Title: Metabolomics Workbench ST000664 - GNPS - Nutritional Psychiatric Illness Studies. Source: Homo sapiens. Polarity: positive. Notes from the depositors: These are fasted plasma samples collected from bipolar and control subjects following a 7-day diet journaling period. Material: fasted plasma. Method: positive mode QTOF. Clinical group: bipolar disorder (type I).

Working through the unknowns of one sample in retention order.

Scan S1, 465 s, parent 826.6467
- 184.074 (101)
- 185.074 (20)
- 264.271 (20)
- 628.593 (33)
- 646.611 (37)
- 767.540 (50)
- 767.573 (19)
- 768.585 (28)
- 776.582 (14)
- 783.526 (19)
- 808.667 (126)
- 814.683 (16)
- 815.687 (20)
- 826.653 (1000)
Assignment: Best ion formula, uncertain: C48H91NO7P+. The selected precursor is its M+2 isotope peak.

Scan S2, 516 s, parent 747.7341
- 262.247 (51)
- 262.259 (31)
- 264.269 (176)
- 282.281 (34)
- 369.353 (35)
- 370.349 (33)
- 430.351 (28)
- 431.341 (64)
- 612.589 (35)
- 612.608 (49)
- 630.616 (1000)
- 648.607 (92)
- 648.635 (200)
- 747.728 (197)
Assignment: A weak lead: Cer 48:3;O2, C48H91NO3, [M+NH4]+.
Peaks:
  264.269 C18H34N+
  630.616 C42H80NO2+
  747.728 C48H95N2O3+ (precursor)

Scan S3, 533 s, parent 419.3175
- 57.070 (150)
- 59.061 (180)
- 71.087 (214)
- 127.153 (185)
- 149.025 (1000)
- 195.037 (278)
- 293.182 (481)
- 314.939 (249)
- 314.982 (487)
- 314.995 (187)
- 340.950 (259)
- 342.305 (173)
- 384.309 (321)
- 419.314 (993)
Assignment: By mass alone: 59.061 C2H7N2+, 57.070 C4H9+. No formula scored well. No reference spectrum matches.

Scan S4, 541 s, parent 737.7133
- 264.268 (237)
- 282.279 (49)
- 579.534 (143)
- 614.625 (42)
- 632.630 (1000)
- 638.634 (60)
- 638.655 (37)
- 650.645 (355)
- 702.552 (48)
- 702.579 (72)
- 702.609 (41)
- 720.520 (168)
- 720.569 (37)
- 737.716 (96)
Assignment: Ranked ion formulas (unconfirmed): C46H93N2O4+ 0.12. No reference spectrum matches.

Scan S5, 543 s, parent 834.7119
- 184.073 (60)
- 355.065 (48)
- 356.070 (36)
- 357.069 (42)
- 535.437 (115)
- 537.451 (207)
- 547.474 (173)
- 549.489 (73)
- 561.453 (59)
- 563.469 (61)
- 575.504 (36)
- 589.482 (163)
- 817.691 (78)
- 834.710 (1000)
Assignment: Neutral losses: NH3 to 817.691. No formula scored well. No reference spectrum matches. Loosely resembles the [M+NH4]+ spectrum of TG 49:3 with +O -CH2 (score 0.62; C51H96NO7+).

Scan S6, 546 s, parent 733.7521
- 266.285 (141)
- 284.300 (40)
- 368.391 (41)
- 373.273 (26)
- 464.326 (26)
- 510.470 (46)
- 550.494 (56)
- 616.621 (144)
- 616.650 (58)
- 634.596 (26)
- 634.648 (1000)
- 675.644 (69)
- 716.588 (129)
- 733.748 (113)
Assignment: Ranked ion formulas (unconfirmed): C48H97N2O2+ 0.25. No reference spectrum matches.

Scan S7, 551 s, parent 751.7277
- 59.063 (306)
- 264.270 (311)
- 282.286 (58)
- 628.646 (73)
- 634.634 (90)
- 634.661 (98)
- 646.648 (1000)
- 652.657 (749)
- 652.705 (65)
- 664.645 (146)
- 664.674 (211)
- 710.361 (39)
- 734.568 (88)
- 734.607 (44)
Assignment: Ranked ion formulas (unconfirmed): C47H95N2O4+ 0.14. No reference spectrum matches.

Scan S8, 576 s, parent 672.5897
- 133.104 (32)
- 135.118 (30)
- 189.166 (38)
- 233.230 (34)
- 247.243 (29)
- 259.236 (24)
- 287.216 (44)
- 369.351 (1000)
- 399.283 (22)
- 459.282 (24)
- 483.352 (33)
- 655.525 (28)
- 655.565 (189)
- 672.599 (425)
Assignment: Best ion formula, uncertain: C43H78NO4+.
Peaks:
  369.351 C27H45+
  655.565 C43H75O4+ (loss of NH3)
  672.599 C43H78NO4+ (precursor)
Ranked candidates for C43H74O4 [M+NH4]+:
  CC(C)CCCC(C)C1CCC2C3CC=C4CC(OC(=O)CCCCCCCCCCCCCCC(=O)O)CCC4(C)C3CCC12C, p=14%
  CCC=CCC=CCC=CCC=CCC=CCCCCCC(=O)OC(CCCCCCCCCCCC)CCCCCCCC(=O)O, p=4%
  CCC=CCC=CCC=CCC=CCCCCCCCCC(=O)OC(C=CCCCCCCCCC)CCCCCCCCC(=O)O, p=3%
  CCC=CCC=CCC=CCC=CCCCCCCCCCCC(=O)OC(C=CCCCCCCCCC)CCCCCCC(=O)O, p=3%
  none of these, p=76%

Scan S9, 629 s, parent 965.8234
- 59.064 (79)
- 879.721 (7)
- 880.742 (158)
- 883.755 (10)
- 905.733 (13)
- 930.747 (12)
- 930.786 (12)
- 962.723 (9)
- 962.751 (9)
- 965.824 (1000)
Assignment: Best ion formula, uncertain: C61H109N2O6+. Another ion of the same compound would help confirm this.
Peaks:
  879.721 C55H95N2O6+ (loss of C6H14)
  880.742 C56H98NO6+ (loss of C5H11N)
  965.824 C61H109N2O6+ (precursor)

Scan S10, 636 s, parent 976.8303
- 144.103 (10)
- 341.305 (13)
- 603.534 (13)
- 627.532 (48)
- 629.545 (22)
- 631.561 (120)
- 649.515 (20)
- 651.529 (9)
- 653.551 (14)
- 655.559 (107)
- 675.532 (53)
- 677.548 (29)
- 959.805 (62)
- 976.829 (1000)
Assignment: Composition C63H110NO6+; not identified further. Class: Glycerolipids.
Peaks:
  341.305 C21H41O3+
  603.534 C39H71O4+
  627.532 C41H71O4+
  653.551 C43H73O4+
  655.559 C42H73NO4+•
  675.532 C45H71O4+
  677.548 C45H73O4+
  959.805 C63H107O6+ (loss of NH3)
  976.829 C63H110NO6+ (precursor)

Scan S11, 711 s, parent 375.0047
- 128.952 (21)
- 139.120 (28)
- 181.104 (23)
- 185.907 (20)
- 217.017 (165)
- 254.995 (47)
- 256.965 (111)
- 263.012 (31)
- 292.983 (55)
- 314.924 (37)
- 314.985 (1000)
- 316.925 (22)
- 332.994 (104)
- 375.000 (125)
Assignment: Reads as inorganic or metal-containing ion.

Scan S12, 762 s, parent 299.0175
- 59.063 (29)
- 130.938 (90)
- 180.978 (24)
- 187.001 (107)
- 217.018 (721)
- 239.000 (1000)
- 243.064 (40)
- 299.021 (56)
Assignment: Ranked ion formulas (unconfirmed): C10H12NaO7S+ 0.21. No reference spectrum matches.

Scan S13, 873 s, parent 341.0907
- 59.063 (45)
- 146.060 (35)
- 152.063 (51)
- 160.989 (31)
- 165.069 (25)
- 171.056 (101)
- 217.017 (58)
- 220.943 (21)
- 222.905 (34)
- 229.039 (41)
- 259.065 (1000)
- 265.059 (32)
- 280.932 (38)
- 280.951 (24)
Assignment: Ranked ion formulas (unconfirmed): C13H17N4O5S+ 0.22. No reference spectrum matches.

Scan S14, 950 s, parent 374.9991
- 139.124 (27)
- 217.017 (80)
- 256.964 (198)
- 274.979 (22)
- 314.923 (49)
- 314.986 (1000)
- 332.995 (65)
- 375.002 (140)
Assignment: Reads as inorganic or metal-containing ion.

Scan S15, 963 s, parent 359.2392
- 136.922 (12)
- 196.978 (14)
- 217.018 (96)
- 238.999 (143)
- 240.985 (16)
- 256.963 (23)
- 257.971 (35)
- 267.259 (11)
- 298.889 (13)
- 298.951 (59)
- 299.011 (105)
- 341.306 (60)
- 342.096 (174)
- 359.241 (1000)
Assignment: Best ion formula, uncertain: C17H36NaO6+. Another ion of the same compound would help confirm this.

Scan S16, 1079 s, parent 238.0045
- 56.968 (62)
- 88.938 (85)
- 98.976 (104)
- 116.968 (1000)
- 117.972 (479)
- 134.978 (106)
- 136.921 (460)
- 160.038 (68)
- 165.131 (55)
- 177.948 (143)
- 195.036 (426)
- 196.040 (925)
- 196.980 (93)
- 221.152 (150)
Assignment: Reads as inorganic or metal-containing ion.

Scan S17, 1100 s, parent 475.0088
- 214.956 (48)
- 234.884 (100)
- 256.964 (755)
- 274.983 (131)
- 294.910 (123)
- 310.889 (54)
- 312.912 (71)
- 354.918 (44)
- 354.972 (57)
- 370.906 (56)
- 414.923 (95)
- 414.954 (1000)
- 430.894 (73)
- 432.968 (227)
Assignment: Reads as inorganic or metal-containing ion.
